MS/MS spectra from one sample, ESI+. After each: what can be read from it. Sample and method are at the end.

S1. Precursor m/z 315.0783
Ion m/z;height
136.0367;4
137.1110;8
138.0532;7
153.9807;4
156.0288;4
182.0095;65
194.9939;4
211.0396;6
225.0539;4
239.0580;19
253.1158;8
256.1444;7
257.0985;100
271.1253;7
Ion formula probably C10H16N2NaO8+. A better scan would help confirm this. Much of the strong signal is not assigned to this ion. Eluted at 2.7 min.

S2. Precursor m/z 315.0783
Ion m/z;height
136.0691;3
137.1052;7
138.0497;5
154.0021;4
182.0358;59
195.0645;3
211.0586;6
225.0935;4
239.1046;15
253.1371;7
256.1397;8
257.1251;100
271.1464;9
Ion formula probably C10H16N2NaO8+. A better scan would help confirm this. Much of the strong signal is not assigned to this ion. Eluted at 2.7 min.

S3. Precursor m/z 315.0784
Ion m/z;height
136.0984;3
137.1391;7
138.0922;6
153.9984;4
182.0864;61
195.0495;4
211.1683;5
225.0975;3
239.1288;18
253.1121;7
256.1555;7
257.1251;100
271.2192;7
Ion formula probably C10H16N2NaO8+. A better scan would help confirm this. Much of the strong signal is not assigned to this ion. Eluted at 2.7 min.

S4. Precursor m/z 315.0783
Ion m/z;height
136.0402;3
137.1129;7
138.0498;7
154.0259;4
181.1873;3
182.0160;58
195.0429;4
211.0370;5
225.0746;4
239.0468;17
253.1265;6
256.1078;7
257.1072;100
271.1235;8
Ion formula probably C10H16N2NaO8+. A better scan would help confirm this. Much of the strong signal is not assigned to this ion. Eluted at 2.8 min.

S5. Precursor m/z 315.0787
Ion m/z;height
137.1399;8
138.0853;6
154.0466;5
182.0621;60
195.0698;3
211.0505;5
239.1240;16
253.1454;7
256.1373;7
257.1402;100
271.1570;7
Ion formula probably C10H16N2NaO8+. A better scan would help confirm this. Much of the strong signal is not assigned to this ion. Eluted at 2.8 min.

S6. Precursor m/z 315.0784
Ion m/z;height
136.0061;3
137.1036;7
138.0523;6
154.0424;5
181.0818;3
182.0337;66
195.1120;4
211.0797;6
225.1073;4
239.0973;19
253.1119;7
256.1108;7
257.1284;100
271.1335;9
Ion formula probably C10H16N2NaO8+. A better scan would help confirm this. Much of the strong signal is not assigned to this ion. Eluted at 2.8 min.

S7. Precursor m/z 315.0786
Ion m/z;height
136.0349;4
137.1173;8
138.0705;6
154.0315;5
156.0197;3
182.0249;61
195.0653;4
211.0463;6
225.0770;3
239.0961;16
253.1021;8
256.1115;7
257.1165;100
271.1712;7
Ion formula probably C10H16N2NaO8+. A better scan would help confirm this. Much of the strong signal is not assigned to this ion. Eluted at 2.8 min.

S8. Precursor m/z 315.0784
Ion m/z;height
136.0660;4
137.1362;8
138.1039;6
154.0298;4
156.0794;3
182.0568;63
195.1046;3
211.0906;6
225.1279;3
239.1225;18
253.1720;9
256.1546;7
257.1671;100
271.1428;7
Ion formula C10H16N2NaO8+; adduct and structure open. A better scan would help confirm this. Much of the strong signal is not assigned to this ion. Eluted at 2.8 min.

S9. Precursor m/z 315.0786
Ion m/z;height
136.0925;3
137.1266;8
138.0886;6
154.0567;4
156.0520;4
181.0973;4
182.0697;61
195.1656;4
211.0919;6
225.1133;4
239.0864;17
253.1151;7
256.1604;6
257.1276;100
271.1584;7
Ion formula probably C10H16N2NaO8+. A better scan would help confirm this. Much of the strong signal is not assigned to this ion. Eluted at 2.8 min.

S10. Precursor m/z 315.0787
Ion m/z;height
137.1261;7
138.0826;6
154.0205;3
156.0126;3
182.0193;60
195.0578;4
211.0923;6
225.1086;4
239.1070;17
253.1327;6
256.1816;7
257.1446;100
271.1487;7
Ion formula probably C10H16N2NaO8+. A better scan would help confirm this. Much of the strong signal is not assigned to this ion. Eluted at 2.8 min.

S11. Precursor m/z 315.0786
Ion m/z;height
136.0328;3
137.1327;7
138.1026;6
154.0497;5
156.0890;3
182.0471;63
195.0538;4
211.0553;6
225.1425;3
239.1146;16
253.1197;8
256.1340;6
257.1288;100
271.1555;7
Ion formula probably C10H16N2NaO8+. A better scan would help confirm this. Much of the strong signal is not assigned to this ion. Eluted at 2.9 min.

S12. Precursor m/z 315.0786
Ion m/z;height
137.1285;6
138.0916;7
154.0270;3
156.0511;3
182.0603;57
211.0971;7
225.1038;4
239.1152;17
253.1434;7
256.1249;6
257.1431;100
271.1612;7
Ion formula probably C10H16N2NaO8+. A better scan would help confirm this. Much of the strong signal is not assigned to this ion. Eluted at 2.9 min.

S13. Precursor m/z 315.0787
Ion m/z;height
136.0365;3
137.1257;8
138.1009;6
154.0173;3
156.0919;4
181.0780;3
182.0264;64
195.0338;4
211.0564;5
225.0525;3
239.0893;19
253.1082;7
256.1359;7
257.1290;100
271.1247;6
Ion formula probably C10H16N2NaO8+. A better scan would help confirm this. Much of the strong signal is not assigned to this ion. Eluted at 2.9 min.

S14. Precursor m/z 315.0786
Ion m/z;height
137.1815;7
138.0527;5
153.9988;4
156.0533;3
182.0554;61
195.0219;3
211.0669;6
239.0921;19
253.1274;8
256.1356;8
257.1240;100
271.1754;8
Ion formula probably C10H16N2NaO8+. A better scan would help confirm this. Much of the strong signal is not assigned to this ion. Eluted at 2.9 min.

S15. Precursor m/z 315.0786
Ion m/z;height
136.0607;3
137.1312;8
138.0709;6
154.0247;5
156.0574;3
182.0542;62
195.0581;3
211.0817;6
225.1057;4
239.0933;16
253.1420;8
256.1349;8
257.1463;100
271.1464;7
Ion formula probably C10H16N2NaO8+. A better scan would help confirm this. Much of the strong signal is not assigned to this ion. Eluted at 2.9 min.

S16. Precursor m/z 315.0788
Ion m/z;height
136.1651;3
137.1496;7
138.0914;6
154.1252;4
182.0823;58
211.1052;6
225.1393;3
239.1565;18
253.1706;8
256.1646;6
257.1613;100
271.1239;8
Ion formula probably C10H16N2NaO8+. A better scan would help confirm this. Much of the strong signal is not assigned to this ion. Eluted at 2.9 min.

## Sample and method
Sample origin: Homo sapiens
Instrument: LTQ Orbitrap Velos (Thermo Scientific)
Study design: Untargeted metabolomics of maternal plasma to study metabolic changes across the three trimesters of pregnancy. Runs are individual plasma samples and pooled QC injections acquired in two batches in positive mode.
Sample metadata: material: maternal plasma
Study: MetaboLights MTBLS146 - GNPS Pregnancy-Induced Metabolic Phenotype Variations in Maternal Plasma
Tags: Homo sapiens
Repository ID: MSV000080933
